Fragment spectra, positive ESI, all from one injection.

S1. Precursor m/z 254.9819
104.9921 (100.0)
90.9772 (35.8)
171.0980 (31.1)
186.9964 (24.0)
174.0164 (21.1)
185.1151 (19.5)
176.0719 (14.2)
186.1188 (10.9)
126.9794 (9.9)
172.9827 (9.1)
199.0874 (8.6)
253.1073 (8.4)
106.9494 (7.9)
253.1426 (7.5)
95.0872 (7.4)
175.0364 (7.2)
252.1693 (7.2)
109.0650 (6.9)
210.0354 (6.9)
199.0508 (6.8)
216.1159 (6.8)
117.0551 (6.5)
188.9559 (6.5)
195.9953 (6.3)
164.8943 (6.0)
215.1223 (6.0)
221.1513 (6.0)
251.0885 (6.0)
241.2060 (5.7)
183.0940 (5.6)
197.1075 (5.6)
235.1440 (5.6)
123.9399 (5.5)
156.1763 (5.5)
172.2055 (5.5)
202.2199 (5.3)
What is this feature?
Unknown. Observed at 12.3 min.

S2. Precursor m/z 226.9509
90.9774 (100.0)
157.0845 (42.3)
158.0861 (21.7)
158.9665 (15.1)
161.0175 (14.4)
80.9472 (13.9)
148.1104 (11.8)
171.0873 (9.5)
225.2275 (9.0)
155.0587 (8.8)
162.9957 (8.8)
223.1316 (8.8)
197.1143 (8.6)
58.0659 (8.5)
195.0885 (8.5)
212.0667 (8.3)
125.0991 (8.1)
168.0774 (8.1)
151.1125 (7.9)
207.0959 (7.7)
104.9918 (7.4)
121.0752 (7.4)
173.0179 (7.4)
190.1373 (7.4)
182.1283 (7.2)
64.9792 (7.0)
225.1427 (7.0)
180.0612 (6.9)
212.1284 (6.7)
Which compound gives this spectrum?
Not annotated. Observed at 12.1 min.

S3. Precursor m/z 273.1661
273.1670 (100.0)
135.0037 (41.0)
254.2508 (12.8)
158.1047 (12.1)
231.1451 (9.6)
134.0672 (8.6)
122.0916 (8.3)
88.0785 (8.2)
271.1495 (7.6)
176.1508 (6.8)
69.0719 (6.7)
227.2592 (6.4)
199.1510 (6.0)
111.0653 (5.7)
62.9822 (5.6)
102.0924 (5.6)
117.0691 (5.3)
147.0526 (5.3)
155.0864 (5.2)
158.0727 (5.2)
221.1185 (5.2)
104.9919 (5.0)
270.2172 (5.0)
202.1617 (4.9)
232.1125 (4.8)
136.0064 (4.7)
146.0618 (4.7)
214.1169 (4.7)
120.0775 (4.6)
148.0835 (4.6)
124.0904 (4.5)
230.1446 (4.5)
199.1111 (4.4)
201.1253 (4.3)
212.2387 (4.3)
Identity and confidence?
Low-mass fragments fit 155.0864 C12H11+, 102.0924 C5H12NO+. Observed at 12.0 min.

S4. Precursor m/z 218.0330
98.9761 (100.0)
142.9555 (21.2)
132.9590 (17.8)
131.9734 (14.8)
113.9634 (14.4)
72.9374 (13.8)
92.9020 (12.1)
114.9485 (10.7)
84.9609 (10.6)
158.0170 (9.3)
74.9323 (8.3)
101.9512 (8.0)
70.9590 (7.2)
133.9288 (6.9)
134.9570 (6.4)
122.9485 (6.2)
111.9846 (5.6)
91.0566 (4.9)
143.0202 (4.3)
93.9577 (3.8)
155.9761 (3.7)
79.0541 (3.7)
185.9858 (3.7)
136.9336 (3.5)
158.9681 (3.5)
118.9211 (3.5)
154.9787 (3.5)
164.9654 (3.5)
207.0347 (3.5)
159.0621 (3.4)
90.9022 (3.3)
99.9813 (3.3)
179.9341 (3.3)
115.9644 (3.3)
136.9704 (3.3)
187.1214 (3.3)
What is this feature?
Likely inorganic or metal-containing ion. A better scan would help confirm this. Estimated probability 0.78. Observed at 13.1 min.

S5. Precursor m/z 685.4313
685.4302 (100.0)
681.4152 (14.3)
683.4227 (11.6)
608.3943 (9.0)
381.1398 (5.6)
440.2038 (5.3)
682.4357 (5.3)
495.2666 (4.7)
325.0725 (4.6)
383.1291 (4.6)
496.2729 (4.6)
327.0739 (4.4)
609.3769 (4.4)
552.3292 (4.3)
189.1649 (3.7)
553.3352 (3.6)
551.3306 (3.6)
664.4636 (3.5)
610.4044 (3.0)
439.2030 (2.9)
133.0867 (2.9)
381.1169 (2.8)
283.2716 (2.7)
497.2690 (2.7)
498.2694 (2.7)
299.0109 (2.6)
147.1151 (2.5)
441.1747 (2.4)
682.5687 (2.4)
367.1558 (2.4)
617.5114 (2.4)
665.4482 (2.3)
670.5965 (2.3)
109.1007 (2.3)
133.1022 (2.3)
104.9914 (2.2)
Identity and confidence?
Precursor loses C2H5NO2 to 610.4044. Low-mass fragments fit 133.1022 C10H13+, 133.0867 C6H13O3+. Observed at 12.0 min.

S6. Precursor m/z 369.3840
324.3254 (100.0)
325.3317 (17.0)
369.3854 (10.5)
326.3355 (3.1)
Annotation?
Likely Stearamidopropyl dimethylamine, CCCCCCCCCCCCCCCCCC(=O)NCCCN(C)C or a close isomer (C23H48N2O, [M+H]+). Class: Fatty Acyls. A better scan would help confirm this. Estimated probability 0.76. Observed at 12.5 min.
Assigned peaks: 324.3254 C21H42NO+; 369.3854 C23H49N2O+ (precursor)
Possible structures for C23H48N2O [M+H]+ (probability): Stearamidopropyl dimethylamine, CCCCCCCCCCCCCCCCCC(=O)NCCCN(C)C 0.76; something else 0.24

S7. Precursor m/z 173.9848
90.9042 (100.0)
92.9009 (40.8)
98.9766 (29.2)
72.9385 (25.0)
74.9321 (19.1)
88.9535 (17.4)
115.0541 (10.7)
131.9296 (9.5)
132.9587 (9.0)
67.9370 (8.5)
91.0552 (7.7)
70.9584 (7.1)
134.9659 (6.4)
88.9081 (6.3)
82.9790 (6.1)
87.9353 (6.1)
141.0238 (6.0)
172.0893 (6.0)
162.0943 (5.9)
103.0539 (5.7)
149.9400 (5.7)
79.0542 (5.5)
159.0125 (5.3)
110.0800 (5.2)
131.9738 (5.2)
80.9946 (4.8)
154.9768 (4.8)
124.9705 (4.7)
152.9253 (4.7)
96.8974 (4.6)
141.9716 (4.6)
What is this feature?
Likely inorganic or metal-containing ion. A better scan would help confirm this. Estimated probability 0.78. Observed at 13.0 min.

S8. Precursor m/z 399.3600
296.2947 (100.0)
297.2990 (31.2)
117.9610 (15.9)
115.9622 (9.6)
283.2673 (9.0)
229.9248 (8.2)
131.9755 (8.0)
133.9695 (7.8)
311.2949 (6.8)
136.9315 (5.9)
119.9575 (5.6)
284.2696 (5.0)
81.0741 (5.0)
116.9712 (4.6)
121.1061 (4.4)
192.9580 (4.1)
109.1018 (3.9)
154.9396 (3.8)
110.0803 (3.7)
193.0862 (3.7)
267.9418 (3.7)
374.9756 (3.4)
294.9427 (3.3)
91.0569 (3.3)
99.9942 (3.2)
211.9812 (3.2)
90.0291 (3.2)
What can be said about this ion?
Likely formula C23H46N2O3 ([M+H]+, ion C23H47N2O3+). Class: Carboxylic acids and derivatives. Estimated probability 0.81. Observed at 12.7 min.
Assigned peaks: 296.2947 C19H38NO+; 311.2949 C20H39O2+
Possible structures for C23H46N2O3 [M+H]+ (probability): pendecamaine, CCCCCCCCCCCCCCCC(=O)NCCC[N+](C)(C)CC(=O)[O-] 0.47; something else 0.53

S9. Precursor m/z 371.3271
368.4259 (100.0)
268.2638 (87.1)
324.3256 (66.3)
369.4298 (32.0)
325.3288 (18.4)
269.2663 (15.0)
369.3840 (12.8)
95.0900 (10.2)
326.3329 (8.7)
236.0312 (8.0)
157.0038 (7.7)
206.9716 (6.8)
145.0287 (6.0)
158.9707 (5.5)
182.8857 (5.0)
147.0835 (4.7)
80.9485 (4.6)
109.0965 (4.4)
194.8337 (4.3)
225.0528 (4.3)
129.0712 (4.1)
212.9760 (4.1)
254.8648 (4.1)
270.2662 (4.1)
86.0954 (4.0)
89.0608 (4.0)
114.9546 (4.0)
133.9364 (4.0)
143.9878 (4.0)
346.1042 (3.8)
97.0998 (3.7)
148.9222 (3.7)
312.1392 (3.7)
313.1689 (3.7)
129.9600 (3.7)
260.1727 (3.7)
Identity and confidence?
Tentative composition C21H43N2O3+. Much of the strong signal is not assigned to this ion. Observed at 12.6 min.

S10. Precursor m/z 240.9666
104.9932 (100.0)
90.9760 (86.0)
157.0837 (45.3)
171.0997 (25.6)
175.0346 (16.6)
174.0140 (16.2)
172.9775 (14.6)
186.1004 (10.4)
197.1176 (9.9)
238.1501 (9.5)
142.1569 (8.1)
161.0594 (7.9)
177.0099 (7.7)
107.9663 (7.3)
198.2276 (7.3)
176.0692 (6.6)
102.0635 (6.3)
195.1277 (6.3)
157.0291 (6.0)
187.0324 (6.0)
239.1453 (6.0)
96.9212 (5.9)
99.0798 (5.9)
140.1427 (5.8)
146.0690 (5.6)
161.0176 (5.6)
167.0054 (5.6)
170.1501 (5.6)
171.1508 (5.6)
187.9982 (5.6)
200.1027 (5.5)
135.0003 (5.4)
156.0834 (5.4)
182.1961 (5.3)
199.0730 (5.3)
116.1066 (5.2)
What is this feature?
No confident match or formula. Observed at 12.3 min.

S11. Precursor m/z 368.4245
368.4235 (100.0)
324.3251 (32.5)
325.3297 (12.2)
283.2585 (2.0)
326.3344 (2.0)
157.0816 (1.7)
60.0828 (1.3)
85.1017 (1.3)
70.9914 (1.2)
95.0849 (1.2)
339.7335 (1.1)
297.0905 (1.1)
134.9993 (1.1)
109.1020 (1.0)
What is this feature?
Tentative composition C25H54N+. This spectrum alone may not be enough to confirm it. Observed at 12.2 min.

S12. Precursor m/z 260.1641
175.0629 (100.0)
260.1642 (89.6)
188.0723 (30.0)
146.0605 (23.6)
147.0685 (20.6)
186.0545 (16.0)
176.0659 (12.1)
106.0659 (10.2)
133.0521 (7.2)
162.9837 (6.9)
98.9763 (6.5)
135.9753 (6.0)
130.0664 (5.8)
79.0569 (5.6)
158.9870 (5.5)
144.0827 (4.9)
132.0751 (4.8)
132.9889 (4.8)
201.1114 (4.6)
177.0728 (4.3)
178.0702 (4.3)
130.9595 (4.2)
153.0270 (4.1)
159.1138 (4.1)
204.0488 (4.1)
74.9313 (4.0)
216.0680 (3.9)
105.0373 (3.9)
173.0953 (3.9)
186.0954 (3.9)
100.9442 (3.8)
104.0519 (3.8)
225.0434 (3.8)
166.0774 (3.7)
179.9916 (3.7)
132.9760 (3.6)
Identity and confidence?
Tentatively 2-heptyl-3-hydroxy-4(1H)-Quinolone, CCCCCCCc1nc2ccccc2c(O)c1O or a related isomer (C16H21NO2, [M+H]+). Class: Quinolines and derivatives. Estimated probability 0.58. Observed at 12.6 min.
Assigned peaks: 106.0659 C7H8N+; 130.0664 C9H8N+; 146.0605 C9H8NO+; 147.0685 C9H9NO+•; 175.0629 C10H9NO2+•; 188.0723 C11H10NO2+; 260.1642 C16H22NO2+ (precursor)
Possible structures for C16H21NO2 [M+H]+ (probability): 2-heptyl-3-hydroxy-4(1H)-Quinolone, CCCCCCCc1nc2ccccc2c(O)c1O 0.43; something else 0.57

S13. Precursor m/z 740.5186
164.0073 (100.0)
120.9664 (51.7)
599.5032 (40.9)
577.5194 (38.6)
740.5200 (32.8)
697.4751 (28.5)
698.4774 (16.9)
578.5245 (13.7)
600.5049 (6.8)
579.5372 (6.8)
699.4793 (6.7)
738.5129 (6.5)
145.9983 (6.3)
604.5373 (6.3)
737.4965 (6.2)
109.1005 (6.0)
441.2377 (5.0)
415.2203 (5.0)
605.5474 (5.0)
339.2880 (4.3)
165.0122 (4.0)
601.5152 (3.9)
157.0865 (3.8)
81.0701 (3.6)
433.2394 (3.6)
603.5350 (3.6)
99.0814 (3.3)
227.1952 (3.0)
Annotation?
Likely formula C39H76NO8P ([M+Na]+, ion C39H76NNaO8P+). Class: Glycerophospholipids. Estimated probability 0.88. Observed at 12.5 min.
Assigned peaks: 109.1005 C8H13+; 145.9983 C2H6NNaO3P+; 441.2377 C21H39NaO6P+; 599.5032 C37H68NaO4+; 605.5474 C37H74NaO4+; 697.4751 C37H71NaO8P+; 698.4774 C36H70NNaO8P+

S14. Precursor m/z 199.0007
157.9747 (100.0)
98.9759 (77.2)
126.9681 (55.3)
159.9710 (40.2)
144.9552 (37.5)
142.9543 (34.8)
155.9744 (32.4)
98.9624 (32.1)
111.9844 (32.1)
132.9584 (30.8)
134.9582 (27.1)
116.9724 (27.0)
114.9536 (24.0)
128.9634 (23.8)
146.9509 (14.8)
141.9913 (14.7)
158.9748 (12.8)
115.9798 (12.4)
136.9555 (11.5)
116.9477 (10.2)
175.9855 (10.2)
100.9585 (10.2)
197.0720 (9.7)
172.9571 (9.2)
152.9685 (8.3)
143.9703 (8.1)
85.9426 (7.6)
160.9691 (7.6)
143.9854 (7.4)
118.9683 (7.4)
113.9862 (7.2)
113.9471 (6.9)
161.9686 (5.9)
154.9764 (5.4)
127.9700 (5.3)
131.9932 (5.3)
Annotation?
Likely inorganic or metal-containing ion. A better scan would help confirm this. Estimated probability 0.78. Observed at 12.7 min.

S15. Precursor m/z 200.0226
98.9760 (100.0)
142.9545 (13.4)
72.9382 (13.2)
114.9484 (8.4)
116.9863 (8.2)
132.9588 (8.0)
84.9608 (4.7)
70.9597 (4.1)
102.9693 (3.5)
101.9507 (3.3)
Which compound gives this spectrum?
Likely inorganic or metal-containing ion. Estimated probability 0.80. Observed at 12.9 min.

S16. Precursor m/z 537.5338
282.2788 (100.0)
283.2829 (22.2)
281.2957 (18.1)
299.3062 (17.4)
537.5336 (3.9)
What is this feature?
Tentatively N-[2-(hexadecanoylamino)ethyl]hexadecanamide, CCCCCCCCCCCCCCCC(=O)NCCNC(=O)CCCCCCCCCCCCCCC or a related isomer (C34H68N2O2, [M+H]+). Class: Fatty Acyls. Estimated probability 0.68. Observed at 12.5 min.
Assigned peaks: 281.2957 C18H37N2+; 282.2788 C18H36NO+; 299.3062 C18H39N2O+; 537.5336 C34H69N2O2+ (precursor)
Possible structures for C34H68N2O2 [M+H]+ (probability): N-[2-(hexadecanoylamino)ethyl]hexadecanamide, CCCCCCCCCCCCCCCC(=O)NCCNC(=O)CCCCCCCCCCCCCCC 0.68; something else 0.32

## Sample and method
Species: Pseudomonas aeruginosa
Acquired on: maXis
Strain: PA14
Method: Bruker maXis LC-MS/MS
Study: MIMB Feature Based Molecular Networking for Metabolite Annotation Sample Data
